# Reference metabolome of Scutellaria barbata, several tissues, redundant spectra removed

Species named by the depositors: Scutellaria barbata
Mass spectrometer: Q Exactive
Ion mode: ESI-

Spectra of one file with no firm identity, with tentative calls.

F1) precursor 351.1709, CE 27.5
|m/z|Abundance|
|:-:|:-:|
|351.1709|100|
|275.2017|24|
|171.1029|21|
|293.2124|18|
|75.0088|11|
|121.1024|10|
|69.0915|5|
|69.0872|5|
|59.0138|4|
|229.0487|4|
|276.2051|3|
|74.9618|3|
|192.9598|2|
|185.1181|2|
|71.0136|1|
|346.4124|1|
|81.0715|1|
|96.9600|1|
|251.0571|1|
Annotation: By mass alone: 171.1029 C9H15O3-, 121.1024 C9H13-, 75.0088 C2H3O3-, 71.0136 C3H3O2-, 59.0138 C2H3O2-. No confident formula. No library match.

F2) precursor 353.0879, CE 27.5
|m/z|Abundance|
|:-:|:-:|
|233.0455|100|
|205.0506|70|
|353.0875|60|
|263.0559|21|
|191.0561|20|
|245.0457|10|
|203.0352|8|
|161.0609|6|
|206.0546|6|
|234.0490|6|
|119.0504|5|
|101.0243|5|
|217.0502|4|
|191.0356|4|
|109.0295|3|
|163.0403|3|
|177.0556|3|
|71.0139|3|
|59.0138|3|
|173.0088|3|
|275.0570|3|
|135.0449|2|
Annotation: Tentatively Biflorin, Cc1cc(=O)c2c(O)c(C3OC(CO)C(O)C(O)C3O)c(O)cc2o1 or a related isomer (C16H18O9, [M-H]-).
Possible structures for C16H18O9 [M-H]- (probability): 25% Biflorin, Cc1cc(=O)c2c(O)c(C3OC(CO)C(O)C(O)C3O)c(O)cc2o1; 5% Isobiflorin, Cc1cc(=O)c2c(O)cc(O)c(C3OC(CO)C(O)C(O)C3O)c2o1; 70% other
Peak assignments: 353.0875 = precursor; 263.0559 = C13H11O6-; 245.0457 = C13H9O5-; 233.0455 = C12H9O5-; 217.0502 = C12H9O4-; 205.0506 = C11H9O4-; 203.0352 = C11H7O4-; 191.0561 = C7H11O6-; 161.0609 = C10H9O2-; 119.0504 = C8H7O-; 101.0243 = C4H5O3-

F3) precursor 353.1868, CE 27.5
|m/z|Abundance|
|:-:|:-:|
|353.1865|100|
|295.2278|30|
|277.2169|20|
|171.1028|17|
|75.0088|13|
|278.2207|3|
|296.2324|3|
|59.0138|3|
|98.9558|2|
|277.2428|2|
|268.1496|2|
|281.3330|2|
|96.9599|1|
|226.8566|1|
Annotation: By mass alone: 171.1028 C9H15O3-, 75.0088 C2H3O3-, 59.0138 C2H3O2-. No confident formula. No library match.

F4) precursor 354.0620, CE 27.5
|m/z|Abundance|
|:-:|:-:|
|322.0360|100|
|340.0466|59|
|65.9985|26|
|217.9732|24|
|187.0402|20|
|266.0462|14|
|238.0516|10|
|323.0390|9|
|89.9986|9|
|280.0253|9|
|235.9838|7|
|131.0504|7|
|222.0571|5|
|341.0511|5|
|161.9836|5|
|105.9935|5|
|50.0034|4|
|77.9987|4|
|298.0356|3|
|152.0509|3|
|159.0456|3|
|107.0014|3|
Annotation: Best ion formula, uncertain: C18H12NO7-.
Peak assignments: 340.0466 = C17H10NO7-; 266.0462 = C15H8NO4-; 238.0516 = C14H8NO3-; 222.0571 = C14H8NO2-; 187.0402 = C11H7O3-; 131.0504 = C9H7O-; 65.9985 = C3NO-; 50.0034 = C3N-

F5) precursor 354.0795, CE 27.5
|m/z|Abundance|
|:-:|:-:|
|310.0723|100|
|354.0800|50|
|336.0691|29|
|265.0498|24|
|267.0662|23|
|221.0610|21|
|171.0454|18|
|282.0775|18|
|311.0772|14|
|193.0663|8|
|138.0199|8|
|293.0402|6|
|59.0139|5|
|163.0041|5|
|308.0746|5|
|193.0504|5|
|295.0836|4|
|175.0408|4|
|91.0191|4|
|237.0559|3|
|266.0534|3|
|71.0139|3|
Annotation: Precursor loses H2O to 336.0691. By mass alone: 59.0139 C2H3O2-. Ranked ion formulas (unconfirmed): C19H13FNO5-, score 0.18. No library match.

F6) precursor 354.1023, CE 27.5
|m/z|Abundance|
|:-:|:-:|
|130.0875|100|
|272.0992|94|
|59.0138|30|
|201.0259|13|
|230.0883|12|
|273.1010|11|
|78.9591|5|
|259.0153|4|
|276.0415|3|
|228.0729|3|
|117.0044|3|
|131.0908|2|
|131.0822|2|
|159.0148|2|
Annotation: By mass alone: 130.0875 C6H12NO2-, 59.0138 C2H3O2-. No confident formula. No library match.

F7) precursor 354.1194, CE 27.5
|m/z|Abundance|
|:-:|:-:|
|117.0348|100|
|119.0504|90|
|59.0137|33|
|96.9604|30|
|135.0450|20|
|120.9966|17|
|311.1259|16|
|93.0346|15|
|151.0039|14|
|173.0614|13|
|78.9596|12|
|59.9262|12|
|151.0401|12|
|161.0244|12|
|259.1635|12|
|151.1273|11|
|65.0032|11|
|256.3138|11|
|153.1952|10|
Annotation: Best ion formula, uncertain: C16H20NO8-.
Peak assignments: 173.0614 = C11H9O2-; 161.0244 = C9H5O3-; 151.0401 = C8H7O3-; 135.0450 = C8H7O2-; 119.0504 = C8H7O-; 117.0348 = C8H5O-; 93.0346 = C6H5O-; 65.0032 = C4HO-; 59.0137 = C2H3O2-

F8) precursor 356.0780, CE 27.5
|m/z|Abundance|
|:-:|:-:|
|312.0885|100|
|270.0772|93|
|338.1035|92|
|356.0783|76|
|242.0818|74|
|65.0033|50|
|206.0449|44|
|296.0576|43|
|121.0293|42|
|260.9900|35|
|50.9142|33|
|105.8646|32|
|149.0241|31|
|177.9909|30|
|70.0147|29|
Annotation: Best ion formula, uncertain: C18H14NO7-.
Peak assignments: 356.0783 = precursor; 312.0885 = C17H14NO5-; 296.0576 = C16H10NO5-; 270.0772 = C15H12NO4-; 242.0818 = C14H12NO3-; 149.0241 = C8H5O3-; 121.0293 = C7H5O2-; 65.0033 = C4HO-

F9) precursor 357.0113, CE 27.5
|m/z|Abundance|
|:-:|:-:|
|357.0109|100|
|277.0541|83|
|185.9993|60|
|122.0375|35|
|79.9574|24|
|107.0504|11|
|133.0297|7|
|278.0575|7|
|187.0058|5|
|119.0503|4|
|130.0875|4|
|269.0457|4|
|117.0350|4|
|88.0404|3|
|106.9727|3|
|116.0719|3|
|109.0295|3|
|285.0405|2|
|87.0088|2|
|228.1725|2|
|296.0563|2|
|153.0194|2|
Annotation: Precursor loses SO3 to 277.0541. By mass alone: 107.0504 C7H7O-. No confident formula. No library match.

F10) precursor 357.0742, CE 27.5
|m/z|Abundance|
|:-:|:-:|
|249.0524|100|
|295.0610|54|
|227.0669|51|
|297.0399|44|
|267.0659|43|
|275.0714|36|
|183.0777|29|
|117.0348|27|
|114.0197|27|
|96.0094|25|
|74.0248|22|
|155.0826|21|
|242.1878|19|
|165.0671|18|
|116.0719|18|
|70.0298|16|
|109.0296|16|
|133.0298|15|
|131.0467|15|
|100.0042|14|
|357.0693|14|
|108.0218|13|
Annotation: By mass alone: 155.0826 C7H11N2O2-, 116.0719 C5H10NO2-, 114.0197 C4H4NO3-, 109.0296 C6H5O2-, 100.0042 C3H2NO3-, 96.0094 C4H2NO2-, 74.0248 C2H4NO2-, 70.0298 C3H4NO-. Often a marker: 74.0248 (glycinate); isomers are possible. No confident formula. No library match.

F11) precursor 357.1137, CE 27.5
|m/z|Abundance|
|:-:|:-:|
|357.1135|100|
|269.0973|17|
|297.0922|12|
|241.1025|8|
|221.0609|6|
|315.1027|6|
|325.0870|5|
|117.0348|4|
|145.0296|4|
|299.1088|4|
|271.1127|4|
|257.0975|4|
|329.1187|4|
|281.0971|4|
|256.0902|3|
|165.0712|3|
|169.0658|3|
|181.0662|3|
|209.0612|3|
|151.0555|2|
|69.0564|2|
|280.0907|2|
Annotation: Best ion formula, uncertain: C23H17O4-.
Peak assignments: 357.1135 = precursor; 329.1187 = C22H17O3-; 325.0870 = C22H13O3-; 315.1027 = C21H15O3-; 299.1088 = C21H15O2-; 297.0922 = C21H13O2-; 281.0971 = C21H13O-; 280.0907 = C21H12O-•; 271.1127 = C20H15O-; 269.0973 = C20H13O-; 257.0975 = C19H13O-; 256.0902 = C19H12O-•; 241.1025 = C19H13-; 221.0609 = C15H9O2-; 209.0612 = C14H9O2-; 181.0662 = C13H9O-; 169.0658 = C12H9O-; 165.0712 = C13H9-; 151.0555 = C12H7-; 145.0296 = C9H5O2-; 117.0348 = C8H5O-

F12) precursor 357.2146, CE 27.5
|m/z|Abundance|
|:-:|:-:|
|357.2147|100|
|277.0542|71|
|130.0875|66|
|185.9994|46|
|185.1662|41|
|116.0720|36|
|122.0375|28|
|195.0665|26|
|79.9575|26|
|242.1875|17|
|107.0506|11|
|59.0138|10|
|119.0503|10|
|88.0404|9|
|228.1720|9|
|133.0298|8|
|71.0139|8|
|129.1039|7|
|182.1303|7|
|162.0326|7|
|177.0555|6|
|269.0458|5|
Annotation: Precursor loses C5H7NO3 to 228.1720. By mass alone: 130.0875 C6H12NO2-, 129.1039 C6H13N2O-, 116.0720 C5H10NO2-, 107.0506 C7H7O-, 88.0404 C3H6NO2-, 71.0139 C3H3O2-, 59.0138 C2H3O2-. No confident formula. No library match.

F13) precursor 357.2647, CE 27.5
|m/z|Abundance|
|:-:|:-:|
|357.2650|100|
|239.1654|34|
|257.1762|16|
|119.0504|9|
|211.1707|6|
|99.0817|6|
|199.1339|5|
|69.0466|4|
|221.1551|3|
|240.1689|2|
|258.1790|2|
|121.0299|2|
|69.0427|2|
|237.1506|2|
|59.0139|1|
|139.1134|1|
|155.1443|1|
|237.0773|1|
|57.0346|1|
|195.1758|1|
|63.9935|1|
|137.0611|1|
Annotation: C20H37O5-; most likely C20H38O5 as [M-H]-. No structure assigned. Likely class: Fatty Acyls.
Peak assignments: 357.2650 = precursor; 257.1762 = C14H25O4-; 239.1654 = C14H23O3-; 211.1707 = C13H23O2-; 199.1339 = C11H19O3-; 121.0299 = C7H5O2-; 119.0504 = C8H7O-; 99.0817 = C6H11O-; 59.0139 = C2H3O2-

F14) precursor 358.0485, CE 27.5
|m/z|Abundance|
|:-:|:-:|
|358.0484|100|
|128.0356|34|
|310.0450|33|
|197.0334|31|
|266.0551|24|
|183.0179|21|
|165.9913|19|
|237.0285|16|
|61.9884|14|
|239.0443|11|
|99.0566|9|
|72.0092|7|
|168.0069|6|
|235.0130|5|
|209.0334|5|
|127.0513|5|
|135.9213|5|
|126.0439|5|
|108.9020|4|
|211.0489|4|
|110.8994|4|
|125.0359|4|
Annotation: Precursor loses CH4S to 310.0450. By mass alone: 128.0356 C5H6NO3-, 127.0513 C5H7N2O2-, 125.0359 C5H5N2O2-, 99.0566 C4H7N2O-, 72.0092 C2H2NO2-. No confident formula. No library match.

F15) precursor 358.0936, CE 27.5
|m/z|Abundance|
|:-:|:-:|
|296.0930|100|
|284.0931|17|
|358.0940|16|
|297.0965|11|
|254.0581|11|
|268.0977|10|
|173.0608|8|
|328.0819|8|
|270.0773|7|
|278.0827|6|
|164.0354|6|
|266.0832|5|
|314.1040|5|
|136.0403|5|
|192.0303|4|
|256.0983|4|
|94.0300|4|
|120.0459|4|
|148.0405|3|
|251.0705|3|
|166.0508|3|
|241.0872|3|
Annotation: C18H16NO7-; most likely C18H17NO7 as [M-H]-. No structure assigned.
Peak assignments: 358.0940 = precursor; 314.1040 = C17H16NO5-; 296.0930 = C17H14NO4-; 284.0931 = C16H14NO4-; 278.0827 = C17H12NO3-; 270.0773 = C15H12NO4-; 268.0977 = C16H14NO3-; 266.0832 = C16H12NO3-; 256.0983 = C15H14NO3-; 254.0581 = C15H10O4-•; 192.0303 = C9H6NO4-; 173.0608 = C11H9O2-; 164.0354 = C8H6NO3-; 136.0403 = C7H6NO2-; 94.0300 = C5H4NO-

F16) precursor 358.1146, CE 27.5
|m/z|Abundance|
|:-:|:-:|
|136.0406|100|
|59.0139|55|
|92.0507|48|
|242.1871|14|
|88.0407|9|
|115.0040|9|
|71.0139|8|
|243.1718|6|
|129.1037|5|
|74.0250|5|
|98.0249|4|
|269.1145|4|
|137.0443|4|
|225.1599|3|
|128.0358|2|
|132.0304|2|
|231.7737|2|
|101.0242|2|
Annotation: Best ion formula, uncertain: C15H20NO9-.
Peak assignments: 136.0406 = C7H6NO2-; 115.0040 = C4H3O4-; 98.0249 = C4H4NO2-; 92.0507 = C6H6N-; 88.0407 = C3H6NO2-; 74.0250 = C2H4NO2-; 71.0139 = C3H3O2-; 59.0139 = C2H3O2-

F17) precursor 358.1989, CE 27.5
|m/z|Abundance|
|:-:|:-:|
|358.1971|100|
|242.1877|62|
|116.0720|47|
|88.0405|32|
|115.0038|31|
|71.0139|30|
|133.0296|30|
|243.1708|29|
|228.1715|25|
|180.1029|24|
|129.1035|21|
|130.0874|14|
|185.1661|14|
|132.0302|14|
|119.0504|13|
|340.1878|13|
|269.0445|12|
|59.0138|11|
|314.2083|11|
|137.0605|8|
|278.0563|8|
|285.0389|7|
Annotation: Precursor loses H2O to 340.1878, CO2 to 314.2083. Ranked ion formulas (unconfirmed): C16H28N3O6-, score 0.81. If right, neutral C16H29N3O6, [M-H]-. Under C16H28N3O6-: fragments: 340.1878 C16H26N3O5-, 314.2083 C15H28N3O4-, 243.1708 C12H23N2O3-, 242.1877 C12H24N3O2-, 228.1715 C11H22N3O2-, 185.1661 C10H21N2O-, 180.1029 C10H14NO2-, 137.0605 C8H9O2-, 133.0296 C8H5O2-, 132.0302 C4H6NO4-, 130.0874 C6H12NO2-, 129.1035 C6H13N2O-, 119.0504 C8H7O-, 116.0720 C5H10NO2-, 115.0038 C4H3O4-, 88.0405 C3H6NO2-, 71.0139 C3H3O2-, 59.0138 C2H3O2-. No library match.

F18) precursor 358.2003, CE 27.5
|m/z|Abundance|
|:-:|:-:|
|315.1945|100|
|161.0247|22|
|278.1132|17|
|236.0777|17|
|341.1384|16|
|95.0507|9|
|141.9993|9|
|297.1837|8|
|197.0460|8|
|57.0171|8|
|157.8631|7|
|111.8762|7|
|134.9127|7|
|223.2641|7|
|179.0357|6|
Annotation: Precursor loses HNCO to 315.1945. By mass alone: 95.0507 C6H7O-. Ranked ion formulas (unconfirmed): C14H33NO7P-, score 0.16. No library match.

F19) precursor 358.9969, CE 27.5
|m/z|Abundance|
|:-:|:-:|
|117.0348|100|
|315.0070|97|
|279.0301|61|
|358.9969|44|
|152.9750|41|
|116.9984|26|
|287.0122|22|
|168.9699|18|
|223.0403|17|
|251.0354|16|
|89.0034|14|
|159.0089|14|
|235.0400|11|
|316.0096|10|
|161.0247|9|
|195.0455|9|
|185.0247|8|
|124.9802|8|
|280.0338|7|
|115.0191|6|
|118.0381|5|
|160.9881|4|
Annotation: C17H8ClO7-; most likely C17H9ClO7 as [M-H]-. No structure assigned.
Peak assignments: 358.9969 = precursor; 315.0070 = C16H8ClO5-; 287.0122 = C15H8ClO4-; 195.0455 = C13H7O2-; 161.0247 = C9H5O3-

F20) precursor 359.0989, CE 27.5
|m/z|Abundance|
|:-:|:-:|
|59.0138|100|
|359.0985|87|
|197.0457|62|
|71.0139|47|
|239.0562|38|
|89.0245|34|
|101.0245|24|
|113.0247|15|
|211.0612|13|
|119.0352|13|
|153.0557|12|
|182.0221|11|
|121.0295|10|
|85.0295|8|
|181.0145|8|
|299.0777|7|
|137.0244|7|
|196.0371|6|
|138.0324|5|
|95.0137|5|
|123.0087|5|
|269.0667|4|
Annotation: Tentatively COc1cc(C(=O)OCC2OC(O)C(O)C(O)C2O)cc(OC)c1O or a related isomer (C15H20O10, [M-H]-).
Possible structures for C15H20O10 [M-H]- (probability): 64% COc1cc(C(=O)OCC2OC(O)C(O)C(O)C2O)cc(OC)c1O; 36% other
Peak assignments: 359.0985 = precursor; 299.0777 = C13H15O8-; 269.0667 = C12H13O7-; 239.0562 = C11H11O6-; 211.0612 = C10H11O5-; 197.0457 = C9H9O5-; 182.0221 = C8H6O5-•; 181.0145 = C8H5O5-; 153.0557 = C8H9O3-; 137.0244 = C7H5O3-; 121.0295 = C7H5O2-; 119.0352 = C4H7O4-; 113.0247 = C5H5O3-; 101.0245 = C4H5O3-; 95.0137 = C5H3O2-; 89.0245 = C3H5O3-; 85.0295 = C4H5O2-; 71.0139 = C3H3O2-; 59.0138 = C2H3O2-

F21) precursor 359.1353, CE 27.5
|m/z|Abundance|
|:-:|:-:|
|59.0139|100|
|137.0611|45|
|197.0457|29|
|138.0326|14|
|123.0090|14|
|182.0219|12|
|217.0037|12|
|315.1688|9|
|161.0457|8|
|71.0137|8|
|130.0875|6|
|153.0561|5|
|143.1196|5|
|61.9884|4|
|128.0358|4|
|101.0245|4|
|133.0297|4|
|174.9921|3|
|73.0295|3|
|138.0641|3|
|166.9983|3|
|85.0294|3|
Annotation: Tentatively OCCc1ccc(OC2OC(CO)C(O)C(O)C2O)cc1 or a related isomer (C14H20O7, [M+CH3COO]-).
Possible structures for C14H20O7 [M+CH3COO]- (probability): 64% OCCc1ccc(OC2OC(CO)C(O)C(O)C2O)cc1; 36% other
Peak assignments: 197.0457 = C9H9O5-; 182.0219 = C8H6O5-•; 161.0457 = C6H9O5-; 153.0561 = C8H9O3-; 138.0326 = C7H6O3-•; 137.0611 = C8H9O2-; 71.0137 = C3H3O2-; 59.0139 = C2H3O2-

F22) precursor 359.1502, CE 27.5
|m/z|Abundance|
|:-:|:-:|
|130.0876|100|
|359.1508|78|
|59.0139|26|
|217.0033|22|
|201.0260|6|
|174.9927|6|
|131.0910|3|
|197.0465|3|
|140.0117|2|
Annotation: By mass alone: 130.0876 C6H12NO2-, 59.0139 C2H3O2-. No confident formula. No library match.
